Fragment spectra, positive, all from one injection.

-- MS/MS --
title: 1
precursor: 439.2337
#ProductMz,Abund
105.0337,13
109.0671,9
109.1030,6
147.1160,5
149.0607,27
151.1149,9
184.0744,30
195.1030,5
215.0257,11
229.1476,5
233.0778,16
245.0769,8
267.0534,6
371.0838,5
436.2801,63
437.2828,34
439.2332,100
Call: Small ions: 109.1030 C8H13+, 109.0671 C7H9O+. Elutes at 314 s.

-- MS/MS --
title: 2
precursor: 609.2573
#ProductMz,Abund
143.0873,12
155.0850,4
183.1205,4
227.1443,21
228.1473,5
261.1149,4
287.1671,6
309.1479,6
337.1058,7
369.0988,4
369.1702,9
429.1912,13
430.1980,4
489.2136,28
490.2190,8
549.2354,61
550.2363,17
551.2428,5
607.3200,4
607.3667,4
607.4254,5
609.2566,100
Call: Ion C28H42NaO13+, likely [M+Na]+ of C28H42O13; structure open. A better scan would help confirm this. Elutes at 316 s.
Peaks: 143.0873 C11H11+ | 261.1149 C15H17O4+ | 287.1671 C18H23O3+ | 369.0988 C11H22NaO12+ | 369.1702 C20H26NaO5+ | 429.1912 C22H30NaO7+ | 609.2566 precursor

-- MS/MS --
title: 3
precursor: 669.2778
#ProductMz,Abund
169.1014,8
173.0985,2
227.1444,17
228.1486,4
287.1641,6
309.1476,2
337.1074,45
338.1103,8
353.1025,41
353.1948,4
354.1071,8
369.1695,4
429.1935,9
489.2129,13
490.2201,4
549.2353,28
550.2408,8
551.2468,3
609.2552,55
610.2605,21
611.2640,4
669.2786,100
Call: Ion formula probably C30H46NaO15+. Elutes at 316 s.
Peaks: 227.1444 C16H19O+ | 369.1695 C20H26NaO5+ | 489.2129 C24H34NaO9+ | 609.2552 C28H42NaO13+ (C2H4O2 lost) | 669.2786 precursor

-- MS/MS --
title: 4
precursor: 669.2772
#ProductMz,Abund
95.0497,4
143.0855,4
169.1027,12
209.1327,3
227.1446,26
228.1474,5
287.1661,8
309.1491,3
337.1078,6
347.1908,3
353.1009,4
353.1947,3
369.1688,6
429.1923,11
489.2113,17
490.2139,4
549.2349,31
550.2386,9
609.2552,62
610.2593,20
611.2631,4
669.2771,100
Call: Ion C30H46NaO15+, likely [M+Na]+ of C30H46O15; structure open. A better scan would help confirm this. Elutes at 318 s.
Peaks: 95.0497 C6H7O+ | 169.1027 C13H13+ | 227.1446 C16H19O+ | 347.1908 C20H27O5+ | 369.1688 C20H26NaO5+ | 429.1923 C22H30NaO7+ | 489.2113 C24H34NaO9+ | 609.2552 C28H42NaO13+ (C2H4O2 lost) | 669.2771 precursor

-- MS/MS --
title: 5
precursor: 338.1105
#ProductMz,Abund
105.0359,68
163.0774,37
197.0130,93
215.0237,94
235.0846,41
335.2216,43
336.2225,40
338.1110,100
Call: Ion formula probably C18H18NaO5+. What was isolated is the M+1 isotope of that ion. Elutes at 318 s.

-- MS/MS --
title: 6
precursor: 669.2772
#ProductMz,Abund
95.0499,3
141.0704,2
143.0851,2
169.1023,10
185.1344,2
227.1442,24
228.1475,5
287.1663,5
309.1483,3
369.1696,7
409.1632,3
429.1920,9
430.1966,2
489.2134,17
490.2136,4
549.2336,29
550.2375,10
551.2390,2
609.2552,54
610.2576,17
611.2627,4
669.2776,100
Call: Ion C30H46NaO15+, likely [M+Na]+ of C30H46O15; structure open. A better scan would help confirm this. Elutes at 320 s.
Peaks: 95.0499 C6H7O+ | 169.1023 C13H13+ | 185.1344 C14H17+ | 369.1696 C20H26NaO5+ | 429.1920 C22H30NaO7+ | 489.2134 C24H34NaO9+ | 609.2552 C28H42NaO13+ (C2H4O2 lost) | 669.2776 precursor

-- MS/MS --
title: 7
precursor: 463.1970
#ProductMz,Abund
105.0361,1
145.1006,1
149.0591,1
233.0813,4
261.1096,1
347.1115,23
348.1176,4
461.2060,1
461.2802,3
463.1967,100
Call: Ion C22H32NaO9+, likely [M+Na]+ of C22H32O9; structure open. Elutes at 320 s.
Peaks: 347.1115 C16H20NaO7+ | 463.1967 precursor

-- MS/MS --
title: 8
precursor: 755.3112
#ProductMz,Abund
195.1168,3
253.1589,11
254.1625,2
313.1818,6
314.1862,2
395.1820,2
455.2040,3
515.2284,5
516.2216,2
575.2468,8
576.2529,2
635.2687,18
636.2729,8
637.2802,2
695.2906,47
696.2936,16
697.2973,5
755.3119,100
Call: Neutral losses: C2H4O2 to 695.2906, C6H12O6 to 575.2468. Ranked ion formulas (unconfirmed): C43H47O12+, score 0.14. Elutes at 329 s.

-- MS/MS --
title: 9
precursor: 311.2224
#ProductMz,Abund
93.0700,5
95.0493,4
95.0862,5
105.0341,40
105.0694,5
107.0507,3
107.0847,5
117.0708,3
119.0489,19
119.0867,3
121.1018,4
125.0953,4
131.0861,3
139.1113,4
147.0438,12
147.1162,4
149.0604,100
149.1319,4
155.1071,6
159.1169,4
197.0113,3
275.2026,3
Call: The ion is C18H31O4+. A better scan would help confirm this. Elutes at 330 s.
Peaks: 93.0700 C7H9+ | 95.0493 C6H7O+ | 95.0862 C7H11+ | 105.0341 C7H5O+ | 105.0694 C8H9+ | 107.0847 C8H11+ | 119.0489 C8H7O+ | 121.1018 C9H13+ | 147.0438 C9H7O2+ | 149.0604 C9H9O2+ | 155.1071 C9H15O2+ | 159.1169 C12H15+

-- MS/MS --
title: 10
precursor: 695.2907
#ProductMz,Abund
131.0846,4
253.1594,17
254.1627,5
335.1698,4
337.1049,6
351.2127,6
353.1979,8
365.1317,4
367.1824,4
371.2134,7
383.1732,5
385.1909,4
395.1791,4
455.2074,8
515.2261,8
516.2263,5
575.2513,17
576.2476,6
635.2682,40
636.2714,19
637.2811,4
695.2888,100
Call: Ion formula probably C32H48NaO15+. Elutes at 332 s.
Peaks: 385.1909 C19H29O8+ | 515.2261 C26H36NaO9+ | 635.2682 C30H44NaO13+ (C2H4O2 lost) | 695.2888 precursor

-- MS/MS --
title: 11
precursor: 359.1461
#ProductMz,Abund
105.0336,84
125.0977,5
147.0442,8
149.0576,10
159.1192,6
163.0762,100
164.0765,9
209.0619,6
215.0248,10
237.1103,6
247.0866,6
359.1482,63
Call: Ion formula probably C18H24NaO6+. Elutes at 334 s.
Peaks: 105.0336 C7H5O+ | 125.0977 C8H13O+ | 149.0576 C7H10NaO2+ | 159.1192 C12H15+ | 163.0762 C10H11O2+ | 237.1103 C11H18NaO4+ | 359.1482 precursor

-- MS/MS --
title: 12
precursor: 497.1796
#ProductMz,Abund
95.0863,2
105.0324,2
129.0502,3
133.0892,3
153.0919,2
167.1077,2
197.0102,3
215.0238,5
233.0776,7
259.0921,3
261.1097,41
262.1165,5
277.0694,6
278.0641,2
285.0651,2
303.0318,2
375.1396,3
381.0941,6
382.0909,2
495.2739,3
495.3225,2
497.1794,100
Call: Ion C25H30NaO9+, likely [M+Na]+ of C25H30O9; structure open. Likely class: Benzene and substituted derivatives. A better scan would help confirm this. Elutes at 335 s.
Peaks: 95.0863 C7H11+ | 153.0919 C9H13O2+ | 167.1077 C10H15O2+ | 197.0102 C8H5O6+ | 233.0776 C11H14NaO4+ | 261.1097 C13H18NaO4+ | 285.0651 C12H13O8+ | 375.1396 C18H24NaO7+ | 381.0941 C19H18NaO7+ | 497.1794 precursor

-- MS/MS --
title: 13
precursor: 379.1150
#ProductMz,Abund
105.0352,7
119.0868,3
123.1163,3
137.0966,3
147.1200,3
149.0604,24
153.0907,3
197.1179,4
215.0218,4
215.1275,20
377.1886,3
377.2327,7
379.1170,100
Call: Ion formula probably C20H20NaO6+. A better scan would help confirm this. Elutes at 336 s.
Peaks: 105.0352 C7H5O+ | 119.0868 C9H11+ | 137.0966 C9H13O+ | 149.0604 C9H9O2+ | 379.1170 precursor

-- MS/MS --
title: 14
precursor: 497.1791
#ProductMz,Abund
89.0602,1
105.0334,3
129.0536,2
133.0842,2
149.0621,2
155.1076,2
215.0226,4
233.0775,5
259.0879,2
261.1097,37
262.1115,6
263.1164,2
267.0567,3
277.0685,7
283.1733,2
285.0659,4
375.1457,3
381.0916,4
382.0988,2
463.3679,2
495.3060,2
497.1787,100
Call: Ion C25H30NaO9+, likely [M+Na]+ of C25H30O9; structure open. A better scan would help confirm this. Elutes at 337 s.
Peaks: 89.0602 C4H9O2+ | 149.0621 C9H9O2+ | 155.1076 C9H15O2+ | 233.0775 C11H14NaO4+ | 261.1097 C13H18NaO4+ | 277.0685 C12H14NaO6+ | 497.1787 precursor

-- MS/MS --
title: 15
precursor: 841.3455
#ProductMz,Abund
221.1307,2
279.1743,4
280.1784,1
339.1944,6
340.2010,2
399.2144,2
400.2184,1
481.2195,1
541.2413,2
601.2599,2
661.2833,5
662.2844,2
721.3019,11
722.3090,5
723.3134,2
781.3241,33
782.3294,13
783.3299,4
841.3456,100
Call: Neutral losses: C2H4O2 to 781.3241, C6H12O6 to 661.2833. Elutes at 341 s.

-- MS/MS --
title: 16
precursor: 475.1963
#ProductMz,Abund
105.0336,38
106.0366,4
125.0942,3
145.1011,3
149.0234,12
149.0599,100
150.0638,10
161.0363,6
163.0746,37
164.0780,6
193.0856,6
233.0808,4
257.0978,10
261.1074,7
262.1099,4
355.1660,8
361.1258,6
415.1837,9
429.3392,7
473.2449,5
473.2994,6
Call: Ion C25H31O9+, likely [M+H]+ of C25H30O9; structure open. Another ion of the same compound would help confirm this. Elutes at 343 s.
Peaks: 105.0336 C7H5O+ | 149.0234 C8H5O3+ | 149.0599 C9H9O2+ | 163.0746 C10H11O2+ | 193.0856 C11H13O3+ | 257.0978 C19H13O+ | 361.1258 C19H21O7+

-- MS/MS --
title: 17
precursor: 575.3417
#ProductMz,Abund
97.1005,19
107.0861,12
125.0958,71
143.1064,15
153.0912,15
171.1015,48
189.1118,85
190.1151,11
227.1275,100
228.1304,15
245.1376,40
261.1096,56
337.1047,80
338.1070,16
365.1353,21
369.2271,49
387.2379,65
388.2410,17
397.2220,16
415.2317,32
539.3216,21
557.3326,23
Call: Ion formula probably C29H51O11+. Elutes at 344 s.
Peaks: 97.1005 C7H13+ | 107.0861 C8H11+ | 125.0958 C8H13O+ | 143.1064 C8H15O2+ | 153.0912 C9H13O2+ | 171.1015 C9H15O3+ | 189.1118 C9H17O4+ | 227.1275 C12H19O4+ | 245.1376 C12H21O5+ | 369.2271 C20H33O6+ | 387.2379 C20H35O7+ | 397.2220 C21H33O7+ | 415.2317 C21H35O8+ | 539.3216 C29H47O9+ (2 H2O lost) | 557.3326 C29H49O10+ (H2O lost)

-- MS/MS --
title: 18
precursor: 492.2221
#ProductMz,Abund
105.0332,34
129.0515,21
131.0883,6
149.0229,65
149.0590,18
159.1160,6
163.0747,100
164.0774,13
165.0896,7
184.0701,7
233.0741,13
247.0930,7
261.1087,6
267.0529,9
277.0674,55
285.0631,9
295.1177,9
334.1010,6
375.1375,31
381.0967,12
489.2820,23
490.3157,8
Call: Ion C25H34NO9+, likely [M+NH4]+ of C25H30O9; structure open. Another ion of the same compound would help confirm this. Elutes at 345 s.
Peaks: 105.0332 C7H5O+ | 149.0229 C8H5O3+ | 149.0590 C9H9O2+ | 159.1160 C12H15+ | 163.0747 C10H11O2+ | 267.0529 C12H11O7+ | 285.0631 C12H13O8+ | 295.1177 C15H19O6+

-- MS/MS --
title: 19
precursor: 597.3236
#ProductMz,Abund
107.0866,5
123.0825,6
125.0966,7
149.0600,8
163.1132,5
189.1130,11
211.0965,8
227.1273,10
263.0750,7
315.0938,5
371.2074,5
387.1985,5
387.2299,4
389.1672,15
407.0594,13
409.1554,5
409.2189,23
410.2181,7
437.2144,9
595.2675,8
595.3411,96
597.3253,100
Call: The ion is C29H50NaO11+. A better scan would help confirm this. Elutes at 346 s.

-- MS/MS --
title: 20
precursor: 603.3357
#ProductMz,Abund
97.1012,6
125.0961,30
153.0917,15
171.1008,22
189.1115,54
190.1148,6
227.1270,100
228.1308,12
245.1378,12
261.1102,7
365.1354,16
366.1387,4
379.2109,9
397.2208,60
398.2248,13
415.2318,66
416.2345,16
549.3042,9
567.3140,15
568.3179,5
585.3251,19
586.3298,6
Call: Ion formula probably C30H51O12+. Another ion of the same compound would help confirm this. Elutes at 349 s.
Peaks: 97.1012 C7H13+ | 125.0961 C8H13O+ | 153.0917 C9H13O2+ | 171.1008 C9H15O3+ | 189.1115 C9H17O4+ | 227.1270 C12H19O4+ | 245.1378 C12H21O5+ | 261.1102 C15H17O4+ | 379.2109 C21H31O6+ | 397.2208 C21H33O7+ | 415.2318 C21H35O8+ | 549.3042 C30H45O9+ (3 H2O lost) | 567.3140 C30H47O10+ (2 H2O lost) | 585.3251 C30H49O11+ (H2O lost)

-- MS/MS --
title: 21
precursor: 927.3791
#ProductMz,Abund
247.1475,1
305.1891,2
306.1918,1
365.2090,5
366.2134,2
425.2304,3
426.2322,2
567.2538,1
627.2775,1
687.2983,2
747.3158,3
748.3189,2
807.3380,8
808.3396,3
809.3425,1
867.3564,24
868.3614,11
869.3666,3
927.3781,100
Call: Neutral losses: C2H4O2 to 867.3564, C6H12O6 to 747.3158. Elutes at 352 s.

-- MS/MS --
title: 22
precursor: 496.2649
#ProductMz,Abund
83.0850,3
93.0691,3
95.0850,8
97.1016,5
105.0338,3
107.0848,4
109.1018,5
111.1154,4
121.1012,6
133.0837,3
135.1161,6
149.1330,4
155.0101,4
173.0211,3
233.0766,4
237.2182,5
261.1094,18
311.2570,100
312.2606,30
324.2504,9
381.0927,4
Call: Ion formula probably C22H43NO9P+. A better scan would help confirm this. Elutes at 354 s.
Peaks: 95.0850 C7H11+ | 97.1016 C7H13+ | 109.1018 C8H13+ | 121.1012 C9H13+ | 135.1161 C10H15+ | 149.1330 C11H17+ | 261.1094 C8H22O7P+ | 311.2570 C19H35O3+

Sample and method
Organism: Homo sapiens
Instrument: maXis
Preparation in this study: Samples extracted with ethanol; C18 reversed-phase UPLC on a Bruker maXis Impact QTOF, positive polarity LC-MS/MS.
Clinical group: healthy late preterm infant
Material: oral cavity swab
Method: C18 RP-UPLC maXis Impact positive mode
Accession: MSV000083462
